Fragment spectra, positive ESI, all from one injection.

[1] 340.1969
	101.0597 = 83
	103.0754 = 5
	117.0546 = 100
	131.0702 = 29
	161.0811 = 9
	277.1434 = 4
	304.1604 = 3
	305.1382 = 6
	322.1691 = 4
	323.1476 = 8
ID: Ion C14H30NO8+, likely [M+NH4]+ of C14H26O8; structure open. (p = 0.88). Elutes at 335 s.

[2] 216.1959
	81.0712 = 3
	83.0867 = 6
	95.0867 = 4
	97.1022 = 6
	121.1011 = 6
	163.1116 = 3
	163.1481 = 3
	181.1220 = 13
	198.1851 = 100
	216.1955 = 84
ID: Formula candidates: C12H26NO2+ 0.89. If right, neutral C12H25NO2, [M+H]+. Precursor loses H2O to 198.1851. Elutes at 339 s.

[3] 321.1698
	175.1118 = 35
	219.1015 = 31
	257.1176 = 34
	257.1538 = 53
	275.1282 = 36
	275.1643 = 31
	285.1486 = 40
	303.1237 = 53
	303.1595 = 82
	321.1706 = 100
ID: Ion C18H25O5+, likely [M+H]+ of C18H24O5; structure open. (p = 0.88). Elutes at 340 s.

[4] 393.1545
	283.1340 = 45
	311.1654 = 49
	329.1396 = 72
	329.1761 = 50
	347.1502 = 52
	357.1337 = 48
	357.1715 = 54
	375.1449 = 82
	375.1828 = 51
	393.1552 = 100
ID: Ion C20H25O8+, likely [M+H]+ of C20H24O8; structure open. (p = 0.90). Elutes at 341 s.

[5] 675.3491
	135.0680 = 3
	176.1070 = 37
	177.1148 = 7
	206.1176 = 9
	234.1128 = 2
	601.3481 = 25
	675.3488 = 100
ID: Formula candidates: C35H51N2O11+ 0.29. Precursor loses C2H2O3 to 601.3481. Elutes at 343 s.

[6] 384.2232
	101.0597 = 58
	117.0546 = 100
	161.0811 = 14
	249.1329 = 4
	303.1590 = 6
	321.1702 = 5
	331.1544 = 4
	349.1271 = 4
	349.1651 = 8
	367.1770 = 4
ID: Formula candidates: C16H34NO9+ 0.41. Low-mass fragments fit 161.0811 C7H13O4+, 117.0546 C5H9O3+, 101.0597 C5H9O2+. Elutes at 347 s.

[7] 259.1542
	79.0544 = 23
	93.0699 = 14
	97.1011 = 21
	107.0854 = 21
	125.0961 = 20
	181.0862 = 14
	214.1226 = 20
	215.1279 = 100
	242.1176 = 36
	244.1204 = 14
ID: Precursor loses C6H10O5 to 97.1011. Low-mass fragments fit 125.0961 C8H13O+, 107.0854 C8H11+, 97.1011 C7H13+, 93.0699 C7H9+, 79.0544 C6H7+. Elutes at 349 s.

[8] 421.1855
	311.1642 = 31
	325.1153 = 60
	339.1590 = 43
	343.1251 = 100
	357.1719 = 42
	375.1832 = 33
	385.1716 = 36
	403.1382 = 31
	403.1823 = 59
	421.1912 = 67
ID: Unassigned. Elutes at 352 s.

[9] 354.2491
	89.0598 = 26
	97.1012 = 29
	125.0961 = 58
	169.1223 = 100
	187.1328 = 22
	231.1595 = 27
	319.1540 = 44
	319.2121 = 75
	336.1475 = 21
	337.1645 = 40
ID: Formula candidates: C16H36NO7+ 0.38. Precursor loses H2O + NH3 to 319.2121. Low-mass fragments fit 125.0961 C8H13O+, 97.1012 C7H13+, 89.0598 C4H9O2+. Elutes at 355 s.

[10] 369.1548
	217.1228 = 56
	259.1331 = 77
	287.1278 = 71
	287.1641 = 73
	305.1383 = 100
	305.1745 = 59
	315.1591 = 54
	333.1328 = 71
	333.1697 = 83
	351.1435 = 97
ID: Ion C18H25O8+, likely [M+H]+ of C18H24O8; structure open. (p = 0.73). Elutes at 365 s.

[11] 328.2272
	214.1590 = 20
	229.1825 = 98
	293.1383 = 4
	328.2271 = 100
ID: Best ion formula, uncertain: C21H30NO2+. (p = 0.80). Elutes at 365 s.

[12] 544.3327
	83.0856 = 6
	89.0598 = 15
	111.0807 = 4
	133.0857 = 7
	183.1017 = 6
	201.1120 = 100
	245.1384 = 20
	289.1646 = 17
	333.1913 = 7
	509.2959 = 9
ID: [M+NH4]+ of C24H46O12; best candidate, uncertain: O=C(CCCCCCC(=O)OCCOCCOCCOCCO)OCCOCCOCCOCCO. (p = 0.62). Elutes at 367 s.
Candidates for C24H46O12 [M+NH4]+, with the chance of each: O=C(CCCCCCC(=O)OCCOCCOCCOCCO)OCCOCCOCCOCCO 62%; other 38%

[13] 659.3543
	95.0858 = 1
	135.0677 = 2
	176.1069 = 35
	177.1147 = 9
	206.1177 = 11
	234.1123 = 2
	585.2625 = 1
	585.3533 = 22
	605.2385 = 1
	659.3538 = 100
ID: Formula candidates: C35H51N2O10+ 0.32. Precursor loses C2H2O3 to 585.3533. Elutes at 369 s.

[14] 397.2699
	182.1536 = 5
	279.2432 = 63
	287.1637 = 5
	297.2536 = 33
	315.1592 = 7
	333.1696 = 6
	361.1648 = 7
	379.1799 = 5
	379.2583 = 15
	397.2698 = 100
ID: Ion C21H37N2O5+, likely [M+H]+ of C21H36N2O5; structure open. (p = 0.81). Elutes at 370 s.

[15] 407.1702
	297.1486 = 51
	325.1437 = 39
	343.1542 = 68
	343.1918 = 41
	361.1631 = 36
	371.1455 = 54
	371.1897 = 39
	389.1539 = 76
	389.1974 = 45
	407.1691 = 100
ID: Ion C21H27O8+, likely [M+H]+ of C21H26O8; structure open. (p = 0.83). Elutes at 370 s.

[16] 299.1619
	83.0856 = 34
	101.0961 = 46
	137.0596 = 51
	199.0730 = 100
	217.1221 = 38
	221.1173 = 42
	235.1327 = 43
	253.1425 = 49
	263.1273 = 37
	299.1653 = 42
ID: Fragment formulas: 199.0730 C6H16O5P+, 137.0596 C8H9O2+, 101.0961 C6H13O+, 83.0856 C6H11+. Likely Bis(2-butoxyethyl) hydrogen phosphate, CCCCOCCOP(=O)(O)OCCOCCCC or a close isomer (C12H27O6P, [M+H]+). (p = 0.76). Elutes at 373 s.
Candidates for C12H27O6P [M+H]+, with the chance of each: Bis(2-butoxyethyl) hydrogen phosphate, CCCCOCCOP(=O)(O)OCCOCCCC 41%; other 59%

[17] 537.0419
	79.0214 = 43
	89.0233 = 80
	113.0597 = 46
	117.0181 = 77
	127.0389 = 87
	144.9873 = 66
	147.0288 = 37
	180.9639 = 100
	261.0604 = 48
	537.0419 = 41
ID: Low-mass fragments fit 147.0288 C5H7O5+, 127.0389 C6H7O3+, 117.0181 C4H5O4+, 113.0597 C6H9O2+, 89.0233 C3H5O3+. Elutes at 376 s.

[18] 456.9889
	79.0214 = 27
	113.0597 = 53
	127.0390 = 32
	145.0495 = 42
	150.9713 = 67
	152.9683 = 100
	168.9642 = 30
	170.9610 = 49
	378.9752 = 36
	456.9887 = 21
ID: Low-mass fragments fit 145.0495 C6H9O4+, 127.0390 C6H7O3+, 113.0597 C6H9O2+. Elutes at 376 s.

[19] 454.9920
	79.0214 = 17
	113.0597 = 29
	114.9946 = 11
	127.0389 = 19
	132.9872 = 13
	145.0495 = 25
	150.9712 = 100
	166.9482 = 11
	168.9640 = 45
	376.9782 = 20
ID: Low-mass fragments fit 145.0495 C6H9O4+, 127.0389 C6H7O3+, 113.0597 C6H9O2+. Elutes at 376 s.

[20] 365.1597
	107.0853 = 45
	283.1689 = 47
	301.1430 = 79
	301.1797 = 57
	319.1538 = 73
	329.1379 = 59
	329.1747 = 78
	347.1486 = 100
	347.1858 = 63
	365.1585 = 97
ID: Precursor loses H2O to 347.1486, 2 H2O to 329.1379, CH2O2 to 319.1538, CH2O2 + H2O to 301.1430. Low-mass fragments fit 107.0853 C8H11+. Elutes at 378 s.

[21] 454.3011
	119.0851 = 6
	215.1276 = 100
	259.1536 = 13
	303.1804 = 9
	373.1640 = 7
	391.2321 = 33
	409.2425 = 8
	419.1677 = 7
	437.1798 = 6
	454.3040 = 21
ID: Assigned ions: 409.2425 C19H37O9+, 391.2321 C19H35O8+, 215.1276 C11H19O4+, 119.0851 C9H11+. Ion C21H44NO9+, likely [M+NH4]+ of C21H40O9; structure open. (p = 0.71). Elutes at 381 s.

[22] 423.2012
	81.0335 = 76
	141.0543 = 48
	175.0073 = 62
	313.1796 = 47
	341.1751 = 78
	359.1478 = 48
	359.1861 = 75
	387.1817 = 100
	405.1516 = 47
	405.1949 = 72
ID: Peaks explained: 359.1861 C21H27O5+, 341.1751 C21H25O4+, 81.0335 C5H5O+. Best ion formula, uncertain: C22H31O8+. (p = 0.75). Elutes at 383 s.

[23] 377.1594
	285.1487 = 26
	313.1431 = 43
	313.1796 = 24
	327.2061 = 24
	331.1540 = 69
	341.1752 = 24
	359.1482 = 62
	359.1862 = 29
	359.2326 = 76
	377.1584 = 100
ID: Peaks explained: 359.1482 C20H23O6+, 331.1540 C19H23O5+, 313.1431 C19H21O4+, 285.1487 C18H21O3+. The ion is C20H25O7+. (p = 1.00). Elutes at 383 s.

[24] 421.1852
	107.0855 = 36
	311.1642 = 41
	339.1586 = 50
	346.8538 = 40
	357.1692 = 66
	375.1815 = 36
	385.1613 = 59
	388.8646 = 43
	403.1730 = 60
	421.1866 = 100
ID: Ion C22H29O8+, likely [M+H]+ of C22H28O8; structure open. (p = 0.85). Elutes at 384 s.
Candidates for C22H28O8 [M+H]+, with the chance of each: CC1CC12C(=O)C1=C(C(=O)C2O)C2(C)CCCC(C)(CC(=O)O)C2C(O)C1OC=O 10%; other 90%

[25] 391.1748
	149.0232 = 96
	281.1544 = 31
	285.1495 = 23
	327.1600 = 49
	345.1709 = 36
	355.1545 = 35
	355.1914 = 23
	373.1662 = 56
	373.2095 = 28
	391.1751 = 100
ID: Ion C21H27O7+, likely [M+H]+ of C21H26O7; structure open. (p = 0.78). Elutes at 384 s.

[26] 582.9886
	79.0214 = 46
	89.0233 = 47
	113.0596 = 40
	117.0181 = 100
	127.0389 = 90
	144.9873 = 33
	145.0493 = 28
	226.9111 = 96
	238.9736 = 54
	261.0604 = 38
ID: Low-mass fragments fit 145.0493 C6H9O4+, 127.0389 C6H7O3+, 117.0181 C4H5O4+, 113.0596 C6H9O2+, 89.0233 C3H5O3+. Elutes at 385 s.

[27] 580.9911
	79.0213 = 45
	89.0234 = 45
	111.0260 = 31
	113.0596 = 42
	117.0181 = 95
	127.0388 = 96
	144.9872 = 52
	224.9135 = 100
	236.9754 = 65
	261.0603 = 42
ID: Low-mass fragments fit 127.0388 C6H7O3+, 117.0181 C4H5O4+, 113.0596 C6H9O2+, 89.0234 C3H5O3+. Elutes at 385 s.

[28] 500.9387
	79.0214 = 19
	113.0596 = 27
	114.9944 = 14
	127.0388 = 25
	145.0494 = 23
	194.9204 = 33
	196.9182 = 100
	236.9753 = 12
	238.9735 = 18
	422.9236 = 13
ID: Reads as inorganic or metal-containing ion. (p = 0.80). Elutes at 386 s.

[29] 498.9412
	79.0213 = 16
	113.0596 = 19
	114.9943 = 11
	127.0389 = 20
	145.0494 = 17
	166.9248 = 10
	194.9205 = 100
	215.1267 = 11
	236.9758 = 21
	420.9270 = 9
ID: Low-mass fragments fit 145.0494 C6H9O4+, 127.0389 C6H7O3+, 113.0596 C6H9O2+. Elutes at 386 s.

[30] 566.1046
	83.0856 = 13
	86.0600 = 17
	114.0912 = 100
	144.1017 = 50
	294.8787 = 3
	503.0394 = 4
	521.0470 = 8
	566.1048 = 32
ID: Low-mass fragments fit 144.1017 C7H14NO2+, 114.0912 C6H12NO+, 86.0600 C4H8NO+, 83.0856 C6H11+. Elutes at 387 s.

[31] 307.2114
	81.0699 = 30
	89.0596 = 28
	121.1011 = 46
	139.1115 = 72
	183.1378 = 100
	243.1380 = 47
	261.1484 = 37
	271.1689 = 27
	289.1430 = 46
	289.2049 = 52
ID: Fragments: 139.1115 C9H15O+, 121.1011 C9H13+, 89.0596 C4H9O2+, 81.0699 C6H9+. Ion C15H31O6+, likely [M+H]+ of C15H30O6; structure open. Elutes at 388 s.

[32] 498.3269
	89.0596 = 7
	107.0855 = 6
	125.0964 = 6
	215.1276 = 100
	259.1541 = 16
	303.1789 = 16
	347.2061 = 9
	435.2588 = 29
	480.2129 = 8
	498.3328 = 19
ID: Ion C23H48NO10+, likely [M+NH4]+ of C23H44O10; structure open. (p = 0.72). Elutes at 389 s.

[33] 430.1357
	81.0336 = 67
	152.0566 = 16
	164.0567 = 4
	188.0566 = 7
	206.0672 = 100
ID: Low-mass fragments fit 81.0336 C5H5O+. Elutes at 389 s.

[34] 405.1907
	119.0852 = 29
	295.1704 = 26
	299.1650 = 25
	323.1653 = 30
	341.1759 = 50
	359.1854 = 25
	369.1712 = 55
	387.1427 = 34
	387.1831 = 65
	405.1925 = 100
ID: Ion C22H29O7+, likely [M+H]+ of C22H28O7; structure open. (p = 0.83). Elutes at 391 s.

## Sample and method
Source given for the study: environmental samples
MS platform: Q Exactive
Preparation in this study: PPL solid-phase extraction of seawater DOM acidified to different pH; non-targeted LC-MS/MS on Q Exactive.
Run details: treatment: sample pH 5 before extraction; extract: PPL solid-phase extraction at pH 5; material: seawater dissolved organic matter; setting: coastal pier, seawater
Dataset: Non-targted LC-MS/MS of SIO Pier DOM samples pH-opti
